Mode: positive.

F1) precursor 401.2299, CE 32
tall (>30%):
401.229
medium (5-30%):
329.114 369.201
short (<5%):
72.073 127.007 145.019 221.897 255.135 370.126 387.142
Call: Tentative composition C22H34NaO5+. A better scan would help confirm this. Retention time: 13.0 min.

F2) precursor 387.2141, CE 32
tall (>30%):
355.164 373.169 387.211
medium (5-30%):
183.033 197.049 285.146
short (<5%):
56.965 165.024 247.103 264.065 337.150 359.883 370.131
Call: Tentative composition C21H32NaO5+. A better scan would help confirm this. Much of the strong signal is not assigned to this ion. Retention time: 12.9 min.

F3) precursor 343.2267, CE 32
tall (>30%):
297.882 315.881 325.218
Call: Ion formula C22H31O3+; adduct and structure open. A better scan would help confirm this. The spectrum may be mixed. Retention time: 13.0 min.

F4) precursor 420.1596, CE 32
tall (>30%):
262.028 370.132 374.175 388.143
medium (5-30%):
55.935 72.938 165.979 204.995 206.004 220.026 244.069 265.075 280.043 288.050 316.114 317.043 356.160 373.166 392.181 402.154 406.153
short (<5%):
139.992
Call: Reads as iron adduct ion (FeC18H35NO4Cl+). Retention time: 12.9 min.

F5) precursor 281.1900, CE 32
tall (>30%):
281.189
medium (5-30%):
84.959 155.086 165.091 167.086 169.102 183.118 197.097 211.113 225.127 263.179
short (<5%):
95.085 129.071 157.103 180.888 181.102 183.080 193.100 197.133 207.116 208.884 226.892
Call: Ion formula C20H25O+; adduct and structure open. May be an in-source fragment. Retention time: 13.0 min.
Fragment ions: 281.189: C20H25O+ precursor; 263.179: C20H23+ loss of H2O; 225.127: C16H17O+ loss of C4H8; 207.116: C16H15+ loss of C4H10O; 197.133: C15H17+ loss of C5H8O; 197.097: C14H13O+ loss of C6H12; 183.118: C14H15+ loss of C6H10O; 183.080: C13H11O+ loss of C7H14; 169.102: C13H13+; 167.086: C13H11+; 155.086: C12H11+; 129.071: C10H9+; 95.085: C7H11+

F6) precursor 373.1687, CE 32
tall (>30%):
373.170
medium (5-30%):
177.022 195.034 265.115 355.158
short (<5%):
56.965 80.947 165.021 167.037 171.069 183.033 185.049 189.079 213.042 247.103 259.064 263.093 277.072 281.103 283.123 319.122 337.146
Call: Reads as calcium adduct ion (CaC17H32NO3Cl+). Retention time: 13.0 min.

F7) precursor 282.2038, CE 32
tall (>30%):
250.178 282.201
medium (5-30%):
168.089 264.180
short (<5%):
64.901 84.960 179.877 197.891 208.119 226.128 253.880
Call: Precursor loses CH4O to 250.178. Retention time: 13.0 min.

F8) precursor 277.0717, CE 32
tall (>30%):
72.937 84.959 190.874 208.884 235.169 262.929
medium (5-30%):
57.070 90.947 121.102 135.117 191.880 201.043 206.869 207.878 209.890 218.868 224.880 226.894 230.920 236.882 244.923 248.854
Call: Reads as inorganic or metal-containing ion. The spectrum may be mixed. Retention time: 13.0 min.

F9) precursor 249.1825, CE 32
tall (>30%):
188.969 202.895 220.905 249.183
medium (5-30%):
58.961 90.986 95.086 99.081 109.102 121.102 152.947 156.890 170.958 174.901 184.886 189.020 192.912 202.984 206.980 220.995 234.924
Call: Reads as inorganic or metal-containing ion. The spectrum may be mixed. Retention time: 12.9 min.

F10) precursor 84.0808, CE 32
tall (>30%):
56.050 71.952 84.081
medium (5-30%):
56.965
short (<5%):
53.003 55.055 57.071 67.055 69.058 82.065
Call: Ion formula C5H10N+; adduct and structure open. A better scan would help confirm this. The spectrum may be mixed. Retention time: 12.9 min.

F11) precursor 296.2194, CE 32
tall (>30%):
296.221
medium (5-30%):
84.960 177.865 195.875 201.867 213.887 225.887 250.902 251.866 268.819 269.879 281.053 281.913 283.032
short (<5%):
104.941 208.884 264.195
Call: Reads as inorganic or metal-containing ion. Retention time: 13.0 min.

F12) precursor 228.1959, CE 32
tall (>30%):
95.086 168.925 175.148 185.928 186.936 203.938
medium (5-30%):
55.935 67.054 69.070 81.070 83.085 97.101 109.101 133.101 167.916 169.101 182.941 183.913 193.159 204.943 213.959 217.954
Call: Ion formula C13H26NO2+; adduct and structure open. This ion alone may not settle the call. Much of the strong signal is not assigned to this ion. The spectrum may be mixed. Retention time: 13.0 min.

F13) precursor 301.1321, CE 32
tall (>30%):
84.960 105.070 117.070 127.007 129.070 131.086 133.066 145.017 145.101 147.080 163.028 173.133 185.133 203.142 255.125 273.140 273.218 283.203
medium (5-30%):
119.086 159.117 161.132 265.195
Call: Low-mass fragments fit 159.117 C12H15+, 145.101 C11H13+, 131.086 C10H11+, 129.070 C10H9+, 119.086 C9H11+, 117.070 C9H9+, 105.070 C8H9+. The spectrum may be mixed. Retention time: 13.0 min.

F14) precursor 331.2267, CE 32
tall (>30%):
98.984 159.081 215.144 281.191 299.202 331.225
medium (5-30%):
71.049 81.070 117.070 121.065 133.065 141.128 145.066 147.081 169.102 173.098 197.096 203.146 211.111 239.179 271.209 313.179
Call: Ion formula C21H31O3+; adduct and structure open. Retention time: 12.9 min.
Fragment ions: 331.225: C21H31O3+ precursor; 281.191: C20H25O+ loss of CH6O2; 239.179: C18H23+ loss of C3H8O3; 215.144: C15H19O+; 169.102: C13H13+; 159.081: C11H11O+; 147.081: C10H11O+; 145.066: C10H9O+; 141.128: C9H17O+; 133.065: C9H9O+; 121.065: C8H9O+; 117.070: C9H9+; 81.070: C6H9+; 71.049: C4H7O+

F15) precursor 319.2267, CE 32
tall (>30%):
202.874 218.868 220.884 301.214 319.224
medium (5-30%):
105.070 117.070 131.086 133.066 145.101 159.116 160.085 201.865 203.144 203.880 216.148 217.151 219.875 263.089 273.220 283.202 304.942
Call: Precursor loses CH2O2 to 273.220. Low-mass fragments fit 159.116 C12H15+, 145.101 C11H13+, 131.086 C10H11+, 117.070 C9H9+, 105.070 C8H9+. Retention time: 12.9 min.

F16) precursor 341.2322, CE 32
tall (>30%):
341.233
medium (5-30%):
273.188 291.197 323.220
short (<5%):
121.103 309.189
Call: Tentative composition C19H33O5+. Retention time: 13.0 min.

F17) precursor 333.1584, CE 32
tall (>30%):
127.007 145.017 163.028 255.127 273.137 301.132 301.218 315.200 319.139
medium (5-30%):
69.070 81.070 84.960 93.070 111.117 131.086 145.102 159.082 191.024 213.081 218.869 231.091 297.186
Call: Reads as metal adduct ion. Retention time: 13.0 min.

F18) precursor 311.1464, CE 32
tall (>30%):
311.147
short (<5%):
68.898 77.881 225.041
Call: Tentative composition C14H24NaO6+. A better scan would help confirm this. Retention time: 12.9 min.

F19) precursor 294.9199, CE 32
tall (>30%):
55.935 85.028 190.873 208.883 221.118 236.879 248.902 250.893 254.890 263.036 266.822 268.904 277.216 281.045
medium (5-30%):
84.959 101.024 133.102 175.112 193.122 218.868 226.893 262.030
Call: Reads as inorganic or metal-containing ion. A better scan would help confirm this. The spectrum may be mixed. Retention time: 12.9 min.

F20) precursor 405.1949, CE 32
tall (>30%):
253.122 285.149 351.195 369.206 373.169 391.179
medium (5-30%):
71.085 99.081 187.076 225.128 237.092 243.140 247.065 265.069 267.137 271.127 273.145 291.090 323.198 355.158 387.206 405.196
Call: Reads as calcium adduct ion (CaC18H36NO4Cl+). The spectrum may be mixed. Retention time: 13.0 min.

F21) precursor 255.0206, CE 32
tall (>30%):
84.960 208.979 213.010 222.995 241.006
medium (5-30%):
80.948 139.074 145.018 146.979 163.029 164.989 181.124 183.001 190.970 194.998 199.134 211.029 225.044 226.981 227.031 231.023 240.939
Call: Reads as calcium adduct ion (CaC6H15O6S+). The spectrum may be mixed. Retention time: 13.0 min.

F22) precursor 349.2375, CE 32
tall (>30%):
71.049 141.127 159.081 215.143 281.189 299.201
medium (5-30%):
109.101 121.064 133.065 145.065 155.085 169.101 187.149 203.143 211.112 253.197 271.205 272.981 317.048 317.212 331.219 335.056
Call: C21H33O4+; most likely C21H32O4 as [M+H]+. No structure assigned. Retention time: 12.9 min.
Fragment ions: 317.212: C20H29O3+ loss of CH4O; 299.201: C20H27O2+ loss of CH6O2; 271.205: C19H27O+ loss of C2H6O3; 215.143: C15H19O+; 203.143: C14H19O+; 187.149: C14H19+; 169.101: C13H13+; 159.081: C11H11O+; 145.065: C10H9O+; 141.127: C9H17O+; 133.065: C9H9O+; 121.064: C8H9O+; 109.101: C8H13+; 71.049: C4H7O+

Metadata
MS platform: Thermo Q Exactive HF-X Orbitrap
Preparation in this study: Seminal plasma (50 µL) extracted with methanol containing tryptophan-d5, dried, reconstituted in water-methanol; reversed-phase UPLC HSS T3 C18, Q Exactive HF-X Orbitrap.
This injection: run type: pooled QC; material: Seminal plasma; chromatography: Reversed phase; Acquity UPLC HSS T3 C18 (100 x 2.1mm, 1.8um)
Dataset: Sperm Environmental Epigenetics and Development Study (SEEDS)
